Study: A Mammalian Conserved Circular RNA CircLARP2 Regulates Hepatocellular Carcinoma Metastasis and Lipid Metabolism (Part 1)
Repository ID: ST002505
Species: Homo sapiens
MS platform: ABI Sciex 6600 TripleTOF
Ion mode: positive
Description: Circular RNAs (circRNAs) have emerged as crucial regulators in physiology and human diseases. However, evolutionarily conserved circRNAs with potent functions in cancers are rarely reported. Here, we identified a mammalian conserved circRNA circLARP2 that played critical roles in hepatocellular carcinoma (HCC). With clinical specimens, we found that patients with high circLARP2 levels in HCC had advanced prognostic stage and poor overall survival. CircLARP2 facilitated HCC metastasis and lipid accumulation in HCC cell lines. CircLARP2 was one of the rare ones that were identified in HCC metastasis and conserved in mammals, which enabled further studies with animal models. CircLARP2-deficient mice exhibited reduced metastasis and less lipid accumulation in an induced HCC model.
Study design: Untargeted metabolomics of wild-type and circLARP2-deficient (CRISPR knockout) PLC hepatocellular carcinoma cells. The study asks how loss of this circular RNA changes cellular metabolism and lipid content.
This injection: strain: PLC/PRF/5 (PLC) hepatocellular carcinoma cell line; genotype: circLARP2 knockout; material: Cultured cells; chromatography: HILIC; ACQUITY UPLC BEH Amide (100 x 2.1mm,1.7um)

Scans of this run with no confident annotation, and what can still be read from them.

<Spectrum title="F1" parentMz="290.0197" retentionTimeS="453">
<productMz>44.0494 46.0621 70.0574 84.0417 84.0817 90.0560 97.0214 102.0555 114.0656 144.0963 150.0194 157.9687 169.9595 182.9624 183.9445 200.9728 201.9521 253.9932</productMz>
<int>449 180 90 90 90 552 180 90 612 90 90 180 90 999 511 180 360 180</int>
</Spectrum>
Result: Fragments with one fitting formula: 102.0555 C4H8NO2+, 90.0560 C3H8NO2+, 84.0817 C5H10N+, 44.0494 C2H6N+. Ranked ion formulas (unconfirmed): C5H13N3O7PS+, score 0.20.

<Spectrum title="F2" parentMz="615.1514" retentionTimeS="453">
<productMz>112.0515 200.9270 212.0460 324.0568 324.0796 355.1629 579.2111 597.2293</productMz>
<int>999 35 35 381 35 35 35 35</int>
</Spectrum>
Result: [M+H]+ of C20H31N4O16P, probably CMP-N-acetyl-beta-neuraminate, CC(=O)NC1C(O)CC(OP(=O)(O)OCC2OC(n3ccc(N)nc3=O)C(O)C2O)(C(=O)O)OC1C(O)C(O)CO. Estimated probability 0.81.
Chance of each structure for C20H31N4O16P [M+H]+: CMP-N-acetyl-beta-neuraminate, CC(=O)NC1C(O)CC(OP(=O)(O)OCC2OC(n3ccc(N)nc3=O)C(O)C2O)(C(=O)O)OC1C(O)C(O)CO: 0.81 | none of these: 0.19

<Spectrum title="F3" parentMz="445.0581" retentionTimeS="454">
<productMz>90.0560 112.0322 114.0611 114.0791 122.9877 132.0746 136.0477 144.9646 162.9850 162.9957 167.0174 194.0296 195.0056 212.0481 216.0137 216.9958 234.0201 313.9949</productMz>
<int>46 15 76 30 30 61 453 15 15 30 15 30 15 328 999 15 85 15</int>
<assignment>"C3H8NO2+" "" "" "" "" "" "" "" "" "" "" "" "" "" "" "" "" ""</assignment>
</Spectrum>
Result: Tentative composition C8H20N6NaO10P2+. This scan alone may not settle the call. Estimated probability 0.82.
Chance of each structure for C4H10N3O5P [2M+Na]+: Phosphocreatine, CN(CC(=O)O)C(=N)NP(=O)(O)O: 0.30 | none of these: 0.70

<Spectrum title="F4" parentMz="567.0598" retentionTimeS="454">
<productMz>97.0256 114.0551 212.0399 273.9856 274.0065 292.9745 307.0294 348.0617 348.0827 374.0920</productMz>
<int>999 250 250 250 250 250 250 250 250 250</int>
<assignment>"" "C5H8NO2+" "" "C5H10NO8P2+" "" "" "" "C9H20NO9P2+" "C13H19NO8P+" "C11H20NO13+"</assignment>
</Spectrum>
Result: The ion is C15H25N2O17P2+. Likely class: Pyrimidine nucleotides. Estimated probability 1.00.

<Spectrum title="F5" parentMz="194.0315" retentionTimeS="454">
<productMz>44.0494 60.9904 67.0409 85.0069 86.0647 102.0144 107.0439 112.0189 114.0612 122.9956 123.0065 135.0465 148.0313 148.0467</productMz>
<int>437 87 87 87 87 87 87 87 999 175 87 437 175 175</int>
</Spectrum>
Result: The ion is C4H9N3O4P+. Another ion of the same compound would help confirm this. Much of the strong signal is not assigned to this ion.

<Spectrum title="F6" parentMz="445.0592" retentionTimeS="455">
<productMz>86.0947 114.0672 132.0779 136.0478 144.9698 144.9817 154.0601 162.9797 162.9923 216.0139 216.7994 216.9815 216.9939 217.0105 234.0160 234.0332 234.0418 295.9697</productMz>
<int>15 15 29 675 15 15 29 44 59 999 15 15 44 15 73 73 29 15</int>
<assignment>"" "" "" "C4H7N3NaO+" "" "" "" "" "" "" "" "" "" "" "" "" "" ""</assignment>
</Spectrum>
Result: Tentative composition C8H20N6NaO10P2+. Estimated probability 0.84.
Chance of each structure for C4H10N3O5P [2M+Na]+: Phosphocreatine, CN(CC(=O)O)C(=N)NP(=O)(O)O: 0.30 | none of these: 0.70

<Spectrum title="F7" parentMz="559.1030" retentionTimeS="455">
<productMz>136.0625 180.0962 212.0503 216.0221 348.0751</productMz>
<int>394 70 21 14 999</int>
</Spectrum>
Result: Ranked ion formulas (unconfirmed): C18H25N4NaO13P+, score 0.17.

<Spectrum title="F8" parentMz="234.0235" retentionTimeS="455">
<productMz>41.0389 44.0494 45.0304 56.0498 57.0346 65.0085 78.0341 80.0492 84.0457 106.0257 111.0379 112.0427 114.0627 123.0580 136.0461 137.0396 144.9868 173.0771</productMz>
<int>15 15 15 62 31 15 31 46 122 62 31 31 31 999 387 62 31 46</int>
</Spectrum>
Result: The ion is C4H10N3NaO5P+. Another ion of the same compound would help confirm this. Much of the strong signal is not assigned to this ion. The spectrum may be mixed.

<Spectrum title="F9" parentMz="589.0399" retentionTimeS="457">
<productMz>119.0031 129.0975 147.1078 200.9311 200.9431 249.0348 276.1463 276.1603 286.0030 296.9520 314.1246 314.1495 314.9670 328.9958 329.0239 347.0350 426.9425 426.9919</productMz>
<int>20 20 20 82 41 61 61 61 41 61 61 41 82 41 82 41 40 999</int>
<assignment>"" "" "" "" "C2H2O9P+" "" "" "" "" "" "" "" "" "" "" "" "" ""</assignment>
</Spectrum>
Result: Tentatively Uridine diphosphate glucose, O=c1nc(O)ccn1C1OC(COP(=O)(O)OP(=O)(O)OC2OC(CO)C(O)C(O)C2O)C(O)C1O or a related isomer (C15H24N2O17P2, [M+Na]+). Estimated probability 0.65.
Chance of each structure for C15H24N2O17P2 [M+Na]+: Uridine diphosphate glucose, O=c1nc(O)ccn1C1OC(COP(=O)(O)OP(=O)(O)OC2OC(CO)C(O)C(O)C2O)C(O)C1O: 0.65 | O=c1ccn(C2OC(COP(=O)(OC3OC(CO)C(O)C(O)C3O)OP(=O)(O)O)C(O)C2O)c(=O)[nH]1: 0.09 | O=c1ccn(C2OC(COP(=O)(O)OP(=O)(O)OC3OC(C(O)CO)C(O)C3O)C(O)C2O)c(=O)[nH]1: 0.08 | O=CC(O)C(O)C(O)C(CO)OP(=O)(OCC1OC(n2ccc(=O)[nH]c2=O)C(O)C1O)OP(=O)(O)O: 0.06 | none of these: 0.12

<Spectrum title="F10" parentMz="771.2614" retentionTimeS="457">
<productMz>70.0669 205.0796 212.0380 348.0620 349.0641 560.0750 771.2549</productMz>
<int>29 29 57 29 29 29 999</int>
<assignment>"" "C5H14N2NaO5+" "C5H10NO8+" "" "" "C17H22NO20+" "precursor"</assignment>
</Spectrum>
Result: Tentatively beta-Galp-(1->4)-GlcpNAc-(1->6)-Galp-(1->4)-GlcpNAc, CC(=O)NC1C(O)OC(CO)C(OC2OC(COC3OC(CO)C(OC4OC(CO)C(O)C(O)C4O)C(O)C3NC(C)=O)C(O)C(O)C2O)C1O or a related isomer (C28H48N2O21, [M+Na]+). Likely class: Organooxygen compounds. Another ion of the same compound would help confirm this. Estimated probability 0.52.

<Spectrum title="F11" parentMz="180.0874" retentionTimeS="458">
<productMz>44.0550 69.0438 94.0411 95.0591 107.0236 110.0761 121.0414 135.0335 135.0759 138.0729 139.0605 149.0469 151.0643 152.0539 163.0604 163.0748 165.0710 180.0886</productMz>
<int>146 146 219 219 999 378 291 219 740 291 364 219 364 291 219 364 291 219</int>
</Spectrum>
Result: Tentative composition C7H10N5O+. This scan alone may not settle the call. Much of the strong signal is not assigned to this ion.

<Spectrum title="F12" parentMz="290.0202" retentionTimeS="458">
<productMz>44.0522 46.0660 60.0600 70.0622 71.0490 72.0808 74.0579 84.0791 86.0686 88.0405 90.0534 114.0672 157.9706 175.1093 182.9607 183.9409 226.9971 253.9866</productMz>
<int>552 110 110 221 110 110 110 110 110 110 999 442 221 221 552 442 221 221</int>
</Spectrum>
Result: Fragments with one fitting formula: 88.0405 C3H6NO2+, 84.0791 C5H10N+, 72.0808 C4H10N+, 46.0660 C2H8N+.

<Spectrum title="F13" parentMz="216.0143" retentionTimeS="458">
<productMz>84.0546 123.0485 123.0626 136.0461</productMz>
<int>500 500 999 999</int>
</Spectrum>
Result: The ion is C4H8N3NaO4P+. Another ion of the same compound would help confirm this. Much of the strong signal is not assigned to this ion.

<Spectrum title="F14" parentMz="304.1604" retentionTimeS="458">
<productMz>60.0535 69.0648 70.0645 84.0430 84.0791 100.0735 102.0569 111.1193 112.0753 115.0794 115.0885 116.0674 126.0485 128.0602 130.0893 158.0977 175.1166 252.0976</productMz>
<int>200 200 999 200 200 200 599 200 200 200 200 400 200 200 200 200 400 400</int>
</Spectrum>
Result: Tentative composition C11H22N5O5+. This scan alone may not settle the call.

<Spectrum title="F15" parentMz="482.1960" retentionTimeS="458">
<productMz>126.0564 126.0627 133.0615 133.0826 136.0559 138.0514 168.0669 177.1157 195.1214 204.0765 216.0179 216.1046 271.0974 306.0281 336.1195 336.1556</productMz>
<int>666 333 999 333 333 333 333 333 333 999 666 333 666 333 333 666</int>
<assignment>"" "" "C4H9N2O3+" "" "" "" "" "" "C8H19O5+" "C10H10N3O2+" "" "" "C16H15O4+" "" "C15H18N3O6+" "C16H22N3O5+"</assignment>
</Spectrum>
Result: C18H32N3O12+; most likely C18H31N3O12 as [M+H]+. No structure assigned. This scan alone may not settle the call. Estimated probability 0.87.
Chance of each structure for C18H31N3O12 [M+H]+: CC(=O)NC1C(NC(=O)CC(N)C(=O)O)OC(COC2OC(C)C(O)C(O)C2O)C(O)C1O: 0.27 | CC(=O)NC1C(O)C(O)C(CO)OC1N(C(CC(N)=O)C(=O)O)C1OC(C)C(O)C(O)C1O: 0.03 | none of these: 0.70

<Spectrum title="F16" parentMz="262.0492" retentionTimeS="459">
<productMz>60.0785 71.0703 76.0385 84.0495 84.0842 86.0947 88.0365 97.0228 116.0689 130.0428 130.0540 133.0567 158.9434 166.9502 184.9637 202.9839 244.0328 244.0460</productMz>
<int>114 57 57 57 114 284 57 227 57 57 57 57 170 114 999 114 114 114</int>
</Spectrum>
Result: Fragments with one fitting formula: 116.0689 C5H10NO2+, 76.0385 C2H6NO2+.

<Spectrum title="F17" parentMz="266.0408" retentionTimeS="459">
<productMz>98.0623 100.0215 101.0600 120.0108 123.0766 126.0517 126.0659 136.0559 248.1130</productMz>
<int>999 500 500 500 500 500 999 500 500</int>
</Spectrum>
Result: Tentative composition C8H13NO7P+. This scan alone may not settle the call. Much of the strong signal is not assigned to this ion.

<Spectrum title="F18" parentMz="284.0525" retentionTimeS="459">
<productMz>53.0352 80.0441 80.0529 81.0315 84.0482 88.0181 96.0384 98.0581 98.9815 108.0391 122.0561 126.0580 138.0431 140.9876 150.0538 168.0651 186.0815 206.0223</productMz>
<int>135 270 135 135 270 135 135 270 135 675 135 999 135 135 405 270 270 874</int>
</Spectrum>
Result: Tentative composition C8H15NO8P+.

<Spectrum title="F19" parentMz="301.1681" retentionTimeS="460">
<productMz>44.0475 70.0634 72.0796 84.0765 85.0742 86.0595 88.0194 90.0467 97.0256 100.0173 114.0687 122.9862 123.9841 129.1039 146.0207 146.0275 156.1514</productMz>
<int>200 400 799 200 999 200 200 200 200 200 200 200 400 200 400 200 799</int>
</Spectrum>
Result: Fragments with one fitting formula: 86.0595 C4H8NO+, 72.0796 C4H10N+.

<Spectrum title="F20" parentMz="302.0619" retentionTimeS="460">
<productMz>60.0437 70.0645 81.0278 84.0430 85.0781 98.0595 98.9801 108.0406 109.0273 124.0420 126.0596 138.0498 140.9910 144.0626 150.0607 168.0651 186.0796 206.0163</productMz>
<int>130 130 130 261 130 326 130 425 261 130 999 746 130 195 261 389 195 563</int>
<assignment>"C2H6NO+" "C4H8N+" "" "C4H6NO+" "" "C5H8NO+" "" "" "C6H5O2+" "" "" "" "" "" "" "" "" ""</assignment>
</Spectrum>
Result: [M+H]+ of C8H16NO9P, probably N-Acetyl-D-Glucosamine 6-Phosphate, CC(=O)NC1C(O)OC(COP(=O)(O)O)C(O)C1O. Likely class: Organooxygen compounds. Estimated probability 0.70.
Chance of each structure for C8H16NO9P [M+H]+: N-Acetyl-D-Glucosamine 6-Phosphate, CC(=O)NC1C(O)OC(COP(=O)(O)O)C(O)C1O: 0.70 | CC(=O)NC(C=O)C(O)C(O)C(O)COP(=O)(O)O: 0.03 | none of these: 0.27

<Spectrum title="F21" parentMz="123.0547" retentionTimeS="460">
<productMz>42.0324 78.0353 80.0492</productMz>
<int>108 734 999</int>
<assignment>"C2H4N+ (C4H3NO lost)" "" "C5H6N+ (HNCO lost)"</assignment>
</Spectrum>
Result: Tentatively Nicotinamide, NC(=O)c1cccnc1 (C6H6N2O, [M+H]+). Estimated probability 0.63.
Chance of each structure for C6H6N2O [M+H]+: Nicotinamide, NC(=O)c1cccnc1: 0.63 | 4,5-dihydro-1H-pyrrolo[3,4-b]pyrrol-6-one, O=C1NCc2cc[nH]c21: 0.07 | Isonicotinamide, NC(=O)c1ccncc1: 0.03 | none of these: 0.27

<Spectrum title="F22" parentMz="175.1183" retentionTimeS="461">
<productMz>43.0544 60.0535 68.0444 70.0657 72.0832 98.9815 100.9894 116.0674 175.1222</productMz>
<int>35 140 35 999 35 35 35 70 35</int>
<assignment>"" "" "" "C4H8N+" "" "" "" "" ""</assignment>
</Spectrum>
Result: [M+H]+ of C6H14N4O2, probably Arginine, NC(N)=NCCCC(N)C(=O)O. This scan alone may not settle the call. Estimated probability 0.79.
Chance of each structure for C6H14N4O2 [M+H]+: Arginine, NC(N)=NCCCC(N)C(=O)O: 0.79 | none of these: 0.21

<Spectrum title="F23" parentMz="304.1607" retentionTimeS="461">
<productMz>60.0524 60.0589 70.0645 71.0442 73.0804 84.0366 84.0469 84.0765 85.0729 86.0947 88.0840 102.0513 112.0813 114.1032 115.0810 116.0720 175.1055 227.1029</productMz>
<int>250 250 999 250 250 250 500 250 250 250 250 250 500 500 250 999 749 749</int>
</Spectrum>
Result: Tentative composition C11H22N5O5+. This scan alone may not settle the call.

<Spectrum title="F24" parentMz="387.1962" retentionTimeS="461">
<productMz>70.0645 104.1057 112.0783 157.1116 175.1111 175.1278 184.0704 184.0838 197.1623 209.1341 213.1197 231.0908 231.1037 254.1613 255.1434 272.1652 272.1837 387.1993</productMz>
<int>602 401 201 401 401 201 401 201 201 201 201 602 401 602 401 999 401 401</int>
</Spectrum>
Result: Fragments with one fitting formula: 104.1057 C5H14NO+, 70.0645 C4H8N+. Possible markers: 104.1057 (choline), 70.0645 (proline immonium).

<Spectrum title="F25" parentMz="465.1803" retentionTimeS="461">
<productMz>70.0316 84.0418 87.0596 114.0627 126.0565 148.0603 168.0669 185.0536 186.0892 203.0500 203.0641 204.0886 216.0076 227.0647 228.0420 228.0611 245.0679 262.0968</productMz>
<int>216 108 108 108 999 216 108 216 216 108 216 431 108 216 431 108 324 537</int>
<assignment>"" "" "" "" "" "C5H10NO4+" "" "" "" "" "C7H11N2O5+" "" "" "C9H11N2O5+" "" "C8H10N3O5+" "" ""</assignment>
</Spectrum>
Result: Tentative composition C17H29N4O11+. Estimated probability 0.52.
Chance of each structure for C17H28N4O11 [M+H]+: CC(=O)NC1C(NC(=O)CC(N)C(=O)NC(CCC(=O)O)C(=O)O)OC(CO)C(O)C1O (in silico): 0.08 | CC(=O)NC1C(OCCn2c(=O)n(CCO)c(=O)n(CCO)c2=O)OC(CO)C(O)C1O: 0.06 | none of these: 0.86
